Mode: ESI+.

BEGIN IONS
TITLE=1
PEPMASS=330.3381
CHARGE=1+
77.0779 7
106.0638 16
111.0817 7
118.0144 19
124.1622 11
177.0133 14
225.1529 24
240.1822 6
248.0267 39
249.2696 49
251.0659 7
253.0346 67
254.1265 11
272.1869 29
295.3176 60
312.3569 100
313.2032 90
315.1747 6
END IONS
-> Best ion formula, uncertain: C20H44NO2+. A better scan would help confirm this. Much of the strong signal is not assigned to this ion. RT 0.1 min.

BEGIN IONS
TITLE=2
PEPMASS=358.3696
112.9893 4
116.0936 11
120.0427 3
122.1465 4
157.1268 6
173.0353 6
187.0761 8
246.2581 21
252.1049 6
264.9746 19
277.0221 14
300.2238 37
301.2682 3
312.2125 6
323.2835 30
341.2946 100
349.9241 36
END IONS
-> Best ion formula, uncertain: C22H48NO2+. A better scan would help confirm this. Much of the strong signal is not assigned to this ion. RT 0.1 min.

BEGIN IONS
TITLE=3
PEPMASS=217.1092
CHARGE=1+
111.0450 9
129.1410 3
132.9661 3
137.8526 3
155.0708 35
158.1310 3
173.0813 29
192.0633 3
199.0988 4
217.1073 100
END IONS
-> Mass differences fit H2O to 199.0988. Fragments with one fitting formula: 173.0813 C8H13O4+, 155.0708 C8H11O3+. RT 0.1 min.

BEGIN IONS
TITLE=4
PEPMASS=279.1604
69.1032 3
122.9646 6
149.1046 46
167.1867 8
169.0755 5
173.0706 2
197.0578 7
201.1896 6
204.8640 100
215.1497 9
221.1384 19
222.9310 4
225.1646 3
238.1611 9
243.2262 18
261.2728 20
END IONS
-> Best ion formula, uncertain: C16H23O4+. A better scan would help confirm this. Much of the strong signal is not assigned to this ion. RT 0.1 min.

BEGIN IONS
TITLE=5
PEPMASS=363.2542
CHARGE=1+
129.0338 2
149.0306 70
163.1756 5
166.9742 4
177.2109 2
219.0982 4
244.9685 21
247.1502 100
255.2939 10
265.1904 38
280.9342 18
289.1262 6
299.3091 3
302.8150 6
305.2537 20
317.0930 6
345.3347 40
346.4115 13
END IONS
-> Best ion formula, uncertain: C22H35O4+. Much of the strong signal is not assigned to this ion. RT 0.2 min.

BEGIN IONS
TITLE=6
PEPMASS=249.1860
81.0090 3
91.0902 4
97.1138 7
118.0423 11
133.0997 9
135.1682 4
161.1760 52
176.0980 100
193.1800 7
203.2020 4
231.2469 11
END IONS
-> The ion is C16H25O2+. A better scan would help confirm this. Much of the strong signal is not assigned to this ion. RT 0.2 min.

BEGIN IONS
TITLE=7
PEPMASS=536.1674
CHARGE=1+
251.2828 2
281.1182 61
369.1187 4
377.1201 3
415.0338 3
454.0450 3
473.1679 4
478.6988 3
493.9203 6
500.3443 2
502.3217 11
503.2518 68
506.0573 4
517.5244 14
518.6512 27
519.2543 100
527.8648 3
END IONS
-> Reads as siloxane background ion. A better scan would help confirm this. Confidence 0.93. RT 0.3 min.

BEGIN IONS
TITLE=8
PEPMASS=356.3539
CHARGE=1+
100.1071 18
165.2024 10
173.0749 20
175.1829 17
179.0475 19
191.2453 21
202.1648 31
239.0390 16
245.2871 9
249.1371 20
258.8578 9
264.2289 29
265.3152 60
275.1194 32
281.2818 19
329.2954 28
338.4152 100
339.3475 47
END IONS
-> Best ion formula, uncertain: C22H46NO2+. A better scan would help confirm this. Much of the strong signal is not assigned to this ion. RT 0.6 min.

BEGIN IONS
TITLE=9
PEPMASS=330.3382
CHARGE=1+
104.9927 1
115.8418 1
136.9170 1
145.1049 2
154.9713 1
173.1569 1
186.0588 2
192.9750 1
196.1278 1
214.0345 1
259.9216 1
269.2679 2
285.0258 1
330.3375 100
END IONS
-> Best ion formula, uncertain: C20H44NO2+. A better scan would help confirm this. RT 0.6 min.

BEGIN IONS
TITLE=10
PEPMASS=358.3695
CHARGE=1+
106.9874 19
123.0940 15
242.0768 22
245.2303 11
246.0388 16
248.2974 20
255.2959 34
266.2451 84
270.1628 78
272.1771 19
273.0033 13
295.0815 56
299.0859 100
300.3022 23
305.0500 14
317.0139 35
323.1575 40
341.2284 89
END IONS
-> Best ion formula, uncertain: C22H48NO2+. A better scan would help confirm this. Much of the strong signal is not assigned to this ion. RT 0.8 min.

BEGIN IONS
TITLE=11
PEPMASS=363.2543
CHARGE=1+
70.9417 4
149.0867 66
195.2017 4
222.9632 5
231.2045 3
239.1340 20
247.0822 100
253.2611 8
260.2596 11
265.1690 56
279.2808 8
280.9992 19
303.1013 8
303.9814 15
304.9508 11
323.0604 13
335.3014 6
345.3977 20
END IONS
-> Best ion formula, uncertain: C22H35O4+. A better scan would help confirm this. Much of the strong signal is not assigned to this ion. RT 0.9 min.

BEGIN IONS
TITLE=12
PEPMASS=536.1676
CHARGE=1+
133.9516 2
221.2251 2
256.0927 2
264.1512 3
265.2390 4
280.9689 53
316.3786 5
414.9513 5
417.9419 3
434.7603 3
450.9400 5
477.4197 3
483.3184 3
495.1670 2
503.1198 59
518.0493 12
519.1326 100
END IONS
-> Reads as siloxane background ion. A better scan would help confirm this. Confidence 0.93. RT 0.9 min.

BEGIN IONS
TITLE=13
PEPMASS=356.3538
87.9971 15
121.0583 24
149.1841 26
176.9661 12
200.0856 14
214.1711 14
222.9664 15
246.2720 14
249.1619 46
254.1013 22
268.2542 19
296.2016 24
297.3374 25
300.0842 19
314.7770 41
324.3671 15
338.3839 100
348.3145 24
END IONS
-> The ion is C22H46NO2+. A better scan would help confirm this. Much of the strong signal is not assigned to this ion. RT 0.9 min.

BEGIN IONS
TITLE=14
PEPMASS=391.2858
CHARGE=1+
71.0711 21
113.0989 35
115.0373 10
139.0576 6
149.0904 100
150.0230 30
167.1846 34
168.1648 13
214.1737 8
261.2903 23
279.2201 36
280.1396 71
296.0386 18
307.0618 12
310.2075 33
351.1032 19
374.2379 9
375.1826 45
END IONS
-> Best ion formula, uncertain: C24H39O4+. A better scan would help confirm this. Much of the strong signal is not assigned to this ion. RT 1.1 min.

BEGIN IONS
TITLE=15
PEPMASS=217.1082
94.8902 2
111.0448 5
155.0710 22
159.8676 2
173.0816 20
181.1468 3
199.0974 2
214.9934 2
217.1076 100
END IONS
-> Ranked ion formulas (unconfirmed): C10H17O5+ 0.78. Top candidate: [M+H]+ of C10H16O5. Under C10H17O5+: assigned ions: 199.0974 C10H15O4+, 173.0816 C8H13O4+, 155.0710 C8H11O3+, 111.0448 C6H7O2+. RT 1.2 min.

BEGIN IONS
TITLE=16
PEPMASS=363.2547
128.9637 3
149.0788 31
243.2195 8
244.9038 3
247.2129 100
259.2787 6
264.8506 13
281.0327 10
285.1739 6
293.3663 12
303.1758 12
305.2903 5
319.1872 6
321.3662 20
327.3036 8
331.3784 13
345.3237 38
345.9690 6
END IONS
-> Best ion formula, uncertain: C22H35O4+. A better scan would help confirm this. Much of the strong signal is not assigned to this ion. RT 1.2 min.

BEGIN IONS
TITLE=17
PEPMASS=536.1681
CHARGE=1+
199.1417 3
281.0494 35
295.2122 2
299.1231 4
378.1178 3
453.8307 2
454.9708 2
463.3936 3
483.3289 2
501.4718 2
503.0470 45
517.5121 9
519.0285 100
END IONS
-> Reads as siloxane background ion. A better scan would help confirm this. Confidence 0.88. RT 1.3 min.

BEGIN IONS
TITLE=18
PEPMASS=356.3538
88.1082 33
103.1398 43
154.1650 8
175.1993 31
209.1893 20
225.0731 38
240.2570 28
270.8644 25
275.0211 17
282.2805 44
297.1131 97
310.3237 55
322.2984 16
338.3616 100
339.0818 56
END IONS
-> Best ion formula, uncertain: C22H46NO2+. A better scan would help confirm this. Much of the strong signal is not assigned to this ion. RT 1.3 min.

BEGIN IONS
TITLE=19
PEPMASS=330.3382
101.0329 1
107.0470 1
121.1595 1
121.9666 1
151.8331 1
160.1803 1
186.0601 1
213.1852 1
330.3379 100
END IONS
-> Best ion formula, uncertain: C20H44NO2+. A better scan would help confirm this. RT 1.3 min.

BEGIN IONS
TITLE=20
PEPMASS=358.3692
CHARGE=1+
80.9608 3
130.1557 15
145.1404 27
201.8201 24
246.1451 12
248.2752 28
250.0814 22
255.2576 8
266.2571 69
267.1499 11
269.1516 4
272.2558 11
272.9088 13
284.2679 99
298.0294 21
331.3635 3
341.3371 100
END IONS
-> Best ion formula, uncertain: C22H48NO2+. Much of the strong signal is not assigned to this ion. RT 1.4 min.

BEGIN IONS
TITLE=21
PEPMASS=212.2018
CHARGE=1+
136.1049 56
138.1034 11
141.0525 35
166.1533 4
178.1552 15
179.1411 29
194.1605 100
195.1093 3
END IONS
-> Best ion formula, uncertain: C13H26NO+. A better scan would help confirm this. Much of the strong signal is not assigned to this ion. RT 1.4 min.

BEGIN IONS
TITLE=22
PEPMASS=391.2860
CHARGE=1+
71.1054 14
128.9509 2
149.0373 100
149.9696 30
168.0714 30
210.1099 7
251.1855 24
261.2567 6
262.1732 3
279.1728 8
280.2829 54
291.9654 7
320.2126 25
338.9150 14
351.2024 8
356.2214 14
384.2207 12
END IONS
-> The ion is C24H39O4+. A better scan would help confirm this. Much of the strong signal is not assigned to this ion. RT 1.4 min.

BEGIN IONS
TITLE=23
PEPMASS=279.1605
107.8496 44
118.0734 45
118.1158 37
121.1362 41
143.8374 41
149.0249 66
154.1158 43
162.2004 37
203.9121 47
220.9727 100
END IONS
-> Best ion formula, uncertain: C16H23O4+. A better scan would help confirm this. RT 1.4 min.

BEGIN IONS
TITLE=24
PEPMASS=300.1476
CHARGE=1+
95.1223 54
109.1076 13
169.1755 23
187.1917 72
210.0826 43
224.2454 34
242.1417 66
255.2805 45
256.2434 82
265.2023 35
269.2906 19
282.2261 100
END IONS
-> Best ion formula, uncertain: C14H23ClN3O2+. A better scan would help confirm this. Much of the strong signal is not assigned to this ion. RT 1.5 min.

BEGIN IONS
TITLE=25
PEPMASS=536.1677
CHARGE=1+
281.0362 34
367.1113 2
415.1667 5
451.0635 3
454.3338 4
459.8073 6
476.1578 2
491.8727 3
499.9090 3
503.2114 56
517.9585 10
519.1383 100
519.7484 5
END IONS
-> Reads as siloxane background ion. A better scan would help confirm this. Confidence 0.92. RT 1.6 min.

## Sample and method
Organism: Homo sapiens
Instrument: LTQ Orbitrap Velos
Sample metadata: material: cells; strain: HEK293T; treatment: viral protein NSP5 C145A mutant plasmid; time: 48 h
Title: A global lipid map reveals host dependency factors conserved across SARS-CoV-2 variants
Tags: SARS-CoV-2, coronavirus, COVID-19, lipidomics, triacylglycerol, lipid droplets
